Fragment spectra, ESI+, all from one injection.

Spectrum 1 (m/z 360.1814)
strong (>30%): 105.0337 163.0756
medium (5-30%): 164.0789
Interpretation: Tentatively Di(propylene glycol) dibenzoate, CC(COCC(C)OC(=O)c1ccccc1)OC(=O)c1ccccc1 (C20H22O5, [M+NH4]+). Class: Benzene and substituted derivatives. (p = 0.63). It comes off at 2.8 min.
Fragment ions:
m/z 105.0337 C7H5O+
m/z 163.0756 C10H11O2+
Possible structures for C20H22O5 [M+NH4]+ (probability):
Di(propylene glycol) dibenzoate, CC(COCC(C)OC(=O)c1ccccc1)OC(=O)c1ccccc1, p=63%
2-(2-benzoyloxypropoxy)propyl benzoate, CC(COC(=O)c1ccccc1)OCC(C)OC(=O)c1ccccc1, p=14%
2-(1-benzoyloxypropan-2-yloxy)propyl benzoate, CC(COC(=O)c1ccccc1)OC(C)COC(=O)c1ccccc1, p=6%
3-(3-benzoyloxypropoxy)propyl benzoate, O=C(OCCCOCCCOC(=O)c1ccccc1)c1ccccc1, p=4%
something else, p=13%

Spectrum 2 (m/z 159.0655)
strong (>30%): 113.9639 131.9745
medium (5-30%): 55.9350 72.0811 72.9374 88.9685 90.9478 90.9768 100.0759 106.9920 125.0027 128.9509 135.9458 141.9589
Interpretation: Ion formula probably C7H11O4+. Possibly formed in the source. Much of the strong signal is not assigned to this ion. It comes off at 2.8 min.

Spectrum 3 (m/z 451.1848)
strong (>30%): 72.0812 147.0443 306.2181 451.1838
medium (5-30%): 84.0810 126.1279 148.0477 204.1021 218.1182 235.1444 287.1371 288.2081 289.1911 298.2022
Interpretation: Ion formula probably C23H28N2NaO6+. This ion alone may not settle the call. (p = 0.60). It comes off at 2.7 min.
Fragment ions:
m/z 72.0812 C4H10N+
m/z 84.0810 C5H10N+
m/z 126.1279 C8H16N+
m/z 147.0443 C9H7O2+
m/z 204.1021 C12H14NO2+
m/z 218.1182 C13H16NO2+
m/z 235.1444 C13H19N2O2+
m/z 287.1371 C14H20N2NaO3+
m/z 289.1911 C17H25N2O2+
m/z 451.1838 precursor

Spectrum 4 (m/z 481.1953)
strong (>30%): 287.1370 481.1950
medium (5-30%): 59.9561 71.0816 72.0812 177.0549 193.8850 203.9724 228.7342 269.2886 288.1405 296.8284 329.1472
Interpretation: Likely formula C24H30N2O7 ([M+Na]+, ion C24H30N2NaO7+). Class: Cinnamic acids and derivatives. This ion alone may not settle the call. (p = 0.84). It comes off at 2.8 min.
Fragment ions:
m/z 72.0812 C4H10N+
m/z 177.0549 C10H9O3+
m/z 287.1370 C14H20N2NaO3+
m/z 329.1472 C16H22N2NaO4+
m/z 481.1950 precursor

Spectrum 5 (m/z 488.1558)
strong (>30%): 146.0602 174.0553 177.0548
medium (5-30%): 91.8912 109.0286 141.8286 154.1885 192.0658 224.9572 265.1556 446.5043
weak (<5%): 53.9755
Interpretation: Ion formula probably C24H26NO10+. (p = 0.74). It comes off at 2.9 min.
Fragment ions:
m/z 109.0286 C6H5O2+
m/z 146.0602 C9H8NO+
m/z 174.0553 C10H8NO2+
m/z 177.0548 C10H9O3+
m/z 192.0658 C10H10NO3+

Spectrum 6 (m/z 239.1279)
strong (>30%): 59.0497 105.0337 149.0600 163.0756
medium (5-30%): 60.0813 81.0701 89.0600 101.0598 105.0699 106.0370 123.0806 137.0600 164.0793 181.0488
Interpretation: Ion formula probably C13H19O4+. (p = 0.71). It comes off at 2.8 min.
Fragment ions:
m/z 59.0497 C3H7O+
m/z 81.0701 C6H9+
m/z 89.0600 C4H9O2+
m/z 101.0598 C5H9O2+
m/z 105.0337 C7H5O+
m/z 105.0699 C8H9+
m/z 123.0806 C8H11O+
m/z 137.0600 C8H9O2+
m/z 149.0600 C9H9O2+ loss of C4H10O2
m/z 163.0756 C10H11O2+ loss of C3H8O2

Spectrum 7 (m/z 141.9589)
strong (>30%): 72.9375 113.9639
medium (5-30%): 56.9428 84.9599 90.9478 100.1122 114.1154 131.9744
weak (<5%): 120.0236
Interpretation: Likely inorganic or metal-containing ion. (p = 0.80). It comes off at 2.8 min.

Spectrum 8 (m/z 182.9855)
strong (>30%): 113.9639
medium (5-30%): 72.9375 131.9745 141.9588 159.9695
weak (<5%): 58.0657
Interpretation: Likely inorganic or metal-containing ion. (p = 0.80). It comes off at 2.8 min.

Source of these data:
Source: Mus musculus
Instrument: Q Exactive
Preparation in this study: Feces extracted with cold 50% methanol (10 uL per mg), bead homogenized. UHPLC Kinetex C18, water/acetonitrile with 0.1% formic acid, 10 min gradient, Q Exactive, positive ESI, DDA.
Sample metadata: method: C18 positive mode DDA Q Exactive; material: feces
Data set: Maternal Infant Mouse Antibiotics
